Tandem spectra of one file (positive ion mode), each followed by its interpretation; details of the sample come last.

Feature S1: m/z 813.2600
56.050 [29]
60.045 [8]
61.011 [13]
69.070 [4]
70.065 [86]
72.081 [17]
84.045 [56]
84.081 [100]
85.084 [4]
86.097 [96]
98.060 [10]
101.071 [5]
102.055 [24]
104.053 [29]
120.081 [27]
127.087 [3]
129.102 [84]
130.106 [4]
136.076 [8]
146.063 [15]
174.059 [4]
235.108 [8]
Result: By mass alone: 136.076 C8H10NO+, 129.102 C6H13N2O+, 120.081 C8H10N+, 102.055 C4H8NO2+, 101.071 C4H9N2O+, 98.060 C5H8NO+, 86.097 C5H12N+, 84.081 C5H10N+, 84.045 C4H6NO+, 72.081 C4H10N+, 70.065 C4H8N+, 60.045 C2H6NO+, 56.050 C3H6N+. Commonly read as 120.081 (phenylalanine immonium), 86.097 (leucine or isoleucine immonium), 84.081 (lysine or pipecolate immonium), though other structures fit. RT = 4.1 min

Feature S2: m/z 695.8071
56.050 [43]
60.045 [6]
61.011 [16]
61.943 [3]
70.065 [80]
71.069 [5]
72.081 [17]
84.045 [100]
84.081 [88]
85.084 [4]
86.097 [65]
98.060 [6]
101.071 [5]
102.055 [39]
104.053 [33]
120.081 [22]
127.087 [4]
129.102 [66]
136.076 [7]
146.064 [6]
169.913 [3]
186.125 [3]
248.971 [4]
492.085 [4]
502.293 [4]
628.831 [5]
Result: By mass alone: 136.076 C8H10NO+, 129.102 C6H13N2O+, 120.081 C8H10N+, 102.055 C4H8NO2+, 101.071 C4H9N2O+, 98.060 C5H8NO+, 86.097 C5H12N+, 84.081 C5H10N+, 84.045 C4H6NO+, 72.081 C4H10N+, 70.065 C4H8N+, 60.045 C2H6NO+, 56.050 C3H6N+. Commonly read as 120.081 (phenylalanine immonium), 86.097 (leucine or isoleucine immonium), 84.081 (lysine or pipecolate immonium), though other structures fit. RT = 4.1 min

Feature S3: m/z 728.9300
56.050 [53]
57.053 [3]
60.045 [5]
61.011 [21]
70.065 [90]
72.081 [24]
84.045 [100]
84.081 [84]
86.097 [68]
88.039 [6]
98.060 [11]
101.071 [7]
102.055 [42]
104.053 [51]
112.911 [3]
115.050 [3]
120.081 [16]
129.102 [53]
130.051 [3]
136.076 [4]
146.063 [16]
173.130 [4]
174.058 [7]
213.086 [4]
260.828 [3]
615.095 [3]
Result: By mass alone: 129.102 C6H13N2O+, 120.081 C8H10N+, 102.055 C4H8NO2+, 101.071 C4H9N2O+, 98.060 C5H8NO+, 88.039 C3H6NO2+, 86.097 C5H12N+, 84.081 C5H10N+, 84.045 C4H6NO+, 72.081 C4H10N+, 70.065 C4H8N+, 56.050 C3H6N+. Commonly read as 120.081 (phenylalanine immonium), 86.097 (leucine or isoleucine immonium), 84.081 (lysine or pipecolate immonium), though other structures fit. RT = 4.1 min

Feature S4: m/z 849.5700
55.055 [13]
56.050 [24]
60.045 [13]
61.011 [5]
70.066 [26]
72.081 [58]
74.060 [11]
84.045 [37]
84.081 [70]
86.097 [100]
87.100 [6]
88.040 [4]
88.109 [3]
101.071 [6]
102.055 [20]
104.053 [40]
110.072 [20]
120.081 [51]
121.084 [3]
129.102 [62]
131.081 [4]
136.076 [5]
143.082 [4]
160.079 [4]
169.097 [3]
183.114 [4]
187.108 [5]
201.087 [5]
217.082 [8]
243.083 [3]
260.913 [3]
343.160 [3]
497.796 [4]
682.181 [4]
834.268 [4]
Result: By mass alone: 136.076 C8H10NO+, 129.102 C6H13N2O+, 120.081 C8H10N+, 110.072 C5H8N3+, 102.055 C4H8NO2+, 101.071 C4H9N2O+, 86.097 C5H12N+, 84.081 C5H10N+, 84.045 C4H6NO+, 74.060 C3H8NO+, 72.081 C4H10N+, 70.066 C4H8N+, 60.045 C2H6NO+, 56.050 C3H6N+, 55.055 C4H7+. Commonly read as 120.081 (phenylalanine immonium), 110.072 (histidine immonium), 86.097 (leucine or isoleucine immonium), though other structures fit. RT = 4.2 min

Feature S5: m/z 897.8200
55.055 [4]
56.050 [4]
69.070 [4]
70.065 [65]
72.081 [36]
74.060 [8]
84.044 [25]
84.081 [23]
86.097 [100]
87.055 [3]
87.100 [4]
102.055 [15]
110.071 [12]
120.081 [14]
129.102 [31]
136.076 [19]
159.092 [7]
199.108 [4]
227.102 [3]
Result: By mass alone: 159.092 C10H11N2+, 136.076 C8H10NO+, 129.102 C6H13N2O+, 120.081 C8H10N+, 110.071 C5H8N3+, 102.055 C4H8NO2+, 86.097 C5H12N+, 84.081 C5H10N+, 84.044 C4H6NO+, 74.060 C3H8NO+, 72.081 C4H10N+, 70.065 C4H8N+. Commonly read as 136.076 (tyrosine immonium), 86.097 (leucine or isoleucine immonium), 84.081 (lysine or pipecolate immonium), though other structures fit. RT = 4.3 min

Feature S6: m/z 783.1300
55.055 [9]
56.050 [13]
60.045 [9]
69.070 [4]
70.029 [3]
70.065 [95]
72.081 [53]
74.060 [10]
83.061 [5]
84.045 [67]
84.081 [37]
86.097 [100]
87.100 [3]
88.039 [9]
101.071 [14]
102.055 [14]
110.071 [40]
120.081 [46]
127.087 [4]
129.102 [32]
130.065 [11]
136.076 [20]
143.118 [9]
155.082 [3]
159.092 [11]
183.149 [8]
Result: By mass alone: 159.092 C10H11N2+, 143.118 C7H15N2O+, 136.076 C8H10NO+, 130.065 C9H8N+, 129.102 C6H13N2O+, 120.081 C8H10N+, 110.071 C5H8N3+, 102.055 C4H8NO2+, 101.071 C4H9N2O+, 88.039 C3H6NO2+, 86.097 C5H12N+, 84.081 C5H10N+, 84.045 C4H6NO+, 74.060 C3H8NO+, 72.081 C4H10N+, 70.065 C4H8N+, 60.045 C2H6NO+, 56.050 C3H6N+, 55.055 C4H7+. Commonly read as 136.076 (tyrosine immonium), 120.081 (phenylalanine immonium), 110.071 (histidine immonium), though other structures fit. RT = 4.6 min

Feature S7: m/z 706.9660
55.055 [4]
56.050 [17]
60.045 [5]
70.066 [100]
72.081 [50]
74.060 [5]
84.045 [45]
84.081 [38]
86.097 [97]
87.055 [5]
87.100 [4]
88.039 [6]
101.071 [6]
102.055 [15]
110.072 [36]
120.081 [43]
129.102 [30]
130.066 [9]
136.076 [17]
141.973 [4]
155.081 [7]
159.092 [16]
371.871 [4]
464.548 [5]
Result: By mass alone: 159.092 C10H11N2+, 155.081 C7H11N2O2+, 136.076 C8H10NO+, 130.066 C9H8N+, 129.102 C6H13N2O+, 120.081 C8H10N+, 110.072 C5H8N3+, 102.055 C4H8NO2+, 101.071 C4H9N2O+, 88.039 C3H6NO2+, 86.097 C5H12N+, 84.081 C5H10N+, 84.045 C4H6NO+, 74.060 C3H8NO+, 72.081 C4H10N+, 70.066 C4H8N+, 56.050 C3H6N+. Commonly read as 159.092 (tryptophan immonium), 136.076 (tyrosine immonium), 120.081 (phenylalanine immonium), though other structures fit. RT = 4.7 min

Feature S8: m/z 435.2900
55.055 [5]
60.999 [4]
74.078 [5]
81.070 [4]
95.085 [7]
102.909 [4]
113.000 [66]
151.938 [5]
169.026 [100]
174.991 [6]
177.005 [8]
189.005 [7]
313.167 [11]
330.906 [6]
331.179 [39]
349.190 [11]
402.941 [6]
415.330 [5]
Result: By mass alone: 95.085 C7H11+, 55.055 C4H7+. RT = 8.2 min

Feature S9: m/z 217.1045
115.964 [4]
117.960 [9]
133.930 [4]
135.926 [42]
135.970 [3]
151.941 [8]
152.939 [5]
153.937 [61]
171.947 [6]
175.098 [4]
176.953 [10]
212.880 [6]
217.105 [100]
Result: Likely inorganic or metal-containing ion. Estimated probability 0.80. RT = 11.9 min

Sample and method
Species: Mus musculus
Acquired on: Q Exactive
Preparation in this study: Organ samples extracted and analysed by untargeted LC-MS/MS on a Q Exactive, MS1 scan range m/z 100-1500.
Sex: female
Title: ABX 3D Mouse Plates 22-28
